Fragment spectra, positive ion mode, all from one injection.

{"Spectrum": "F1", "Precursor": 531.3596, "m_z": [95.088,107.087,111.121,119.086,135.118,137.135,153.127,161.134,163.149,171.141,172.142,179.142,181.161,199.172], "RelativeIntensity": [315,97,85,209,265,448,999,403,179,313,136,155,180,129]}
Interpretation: Ion formula probably C28H51O9+. A better scan would help confirm this. Confidence 0.83. RT 5.6 min.
Chance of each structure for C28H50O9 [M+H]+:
  CCCCC=CCCCC(CC(=O)OC(CCCCCCC)CC(=O)O)OC1OC(C)C(O)C(O)C1O, p=15%
  CCCCCCC=CCC(CC(=O)OC(CCCCCCC)CC(=O)O)OC1OC(C)C(O)C(O)C1O, p=14%
  other, p=71%
Fragment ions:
  199.172: C12H23O2+
  179.142: C12H19O+
  163.149: C12H19+
  161.134: C12H17+
  153.127: C10H17O+
  135.118: C10H15+
  119.086: C9H11+
  107.087: C8H11+

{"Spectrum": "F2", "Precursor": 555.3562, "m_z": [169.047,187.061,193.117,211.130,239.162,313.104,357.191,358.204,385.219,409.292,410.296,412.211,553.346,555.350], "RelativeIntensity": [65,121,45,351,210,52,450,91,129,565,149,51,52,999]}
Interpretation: Tentatively CCCCCCCCCC(CC(=O)O)OC(=O)CC(CCCCCCC)OC1OC(C)C(O)C(O)C1O or a related isomer (C28H52O9, [M+Na]+). Class: Fatty Acyls. Confidence 0.51. RT 5.7 min.
Chance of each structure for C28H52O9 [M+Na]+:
  CCCCCCCCCC(CC(=O)O)OC(=O)CC(CCCCCCC)OC1OC(C)C(O)C(O)C1O, p=40%
  CCCCCCCCCC(CC(=O)OC(CCCCCCC)CC(=O)O)OC1OC(C)C(O)C(O)C1O, p=15%
  other, p=45%
Fragment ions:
  409.292: C22H42NaO5+
  187.061: C8H11O5+
  169.047: C6H10NaO4+

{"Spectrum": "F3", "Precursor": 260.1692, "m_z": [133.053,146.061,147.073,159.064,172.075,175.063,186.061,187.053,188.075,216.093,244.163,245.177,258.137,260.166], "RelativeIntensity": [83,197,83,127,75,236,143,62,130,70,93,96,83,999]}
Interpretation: Reads as calcium adduct ion (CaC15H26N+). A better scan would help confirm this. Confidence 0.68. RT 5.7 min.

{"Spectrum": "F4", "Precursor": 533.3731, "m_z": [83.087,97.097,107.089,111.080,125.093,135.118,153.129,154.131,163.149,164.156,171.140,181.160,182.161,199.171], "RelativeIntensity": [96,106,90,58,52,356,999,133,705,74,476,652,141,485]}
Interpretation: The ion is C28H53O9+. Class: Fatty Acyls. Confidence 0.98. RT 5.8 min.
Fragment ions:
  199.171: C12H23O2+
  181.160: C12H21O+
  171.140: C10H19O2+
  163.149: C12H19+
  135.118: C10H15+
  111.080: C7H11O+
  83.087: C6H11+

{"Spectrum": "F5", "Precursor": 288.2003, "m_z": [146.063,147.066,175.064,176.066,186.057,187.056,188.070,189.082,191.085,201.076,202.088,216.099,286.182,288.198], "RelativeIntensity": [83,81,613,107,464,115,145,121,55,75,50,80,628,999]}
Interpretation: Reads as calcium adduct ion (CaC17H30N+). Confidence 0.56. RT 6.1 min.

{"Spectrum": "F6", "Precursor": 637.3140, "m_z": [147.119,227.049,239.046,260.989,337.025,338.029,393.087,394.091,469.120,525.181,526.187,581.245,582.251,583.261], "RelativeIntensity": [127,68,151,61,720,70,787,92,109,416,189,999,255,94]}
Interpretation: Ion formula probably C33H51O8P2+. Confidence 0.58. RT 6.2 min.
Chance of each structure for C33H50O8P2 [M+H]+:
  CC(C)(C)c1ccc(OP2(=O)OCC3(CO2)COP(=O)(Oc2ccc(C(C)(C)C)cc2C(C)(C)C)OC3)c(C(C)(C)C)c1, p=47%
  other, p=53%
Fragment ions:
  583.261: C29H45O8P2+ loss of C4H6
  581.245: C29H43O8P2+ loss of C4H8
  525.181: C25H35O8P2+
  469.120: C21H27O8P2+
  393.087: C15H23O8P2+

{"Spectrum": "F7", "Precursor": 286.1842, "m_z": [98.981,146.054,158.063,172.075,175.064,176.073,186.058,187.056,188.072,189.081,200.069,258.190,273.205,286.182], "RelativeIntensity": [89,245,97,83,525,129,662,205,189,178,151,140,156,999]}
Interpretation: Ion formula probably C18H24NO2+. A better scan would help confirm this. RT 6.3 min.

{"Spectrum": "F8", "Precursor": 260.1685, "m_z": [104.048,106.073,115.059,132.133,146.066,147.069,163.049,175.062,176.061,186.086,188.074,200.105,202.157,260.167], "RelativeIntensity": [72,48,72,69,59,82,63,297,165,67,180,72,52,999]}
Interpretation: Reads as calcium adduct ion (CaC15H26N+). A better scan would help confirm this. Confidence 0.67. RT 6.3 min.

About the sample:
Source: Pseudomonas aeruginosa
MS platform: microTOF LC
Extract: ethyl acetate/methanol
Genotype: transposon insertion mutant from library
Strain: PA14
Study: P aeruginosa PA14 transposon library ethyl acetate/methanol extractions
Keywords: proteomics
Repository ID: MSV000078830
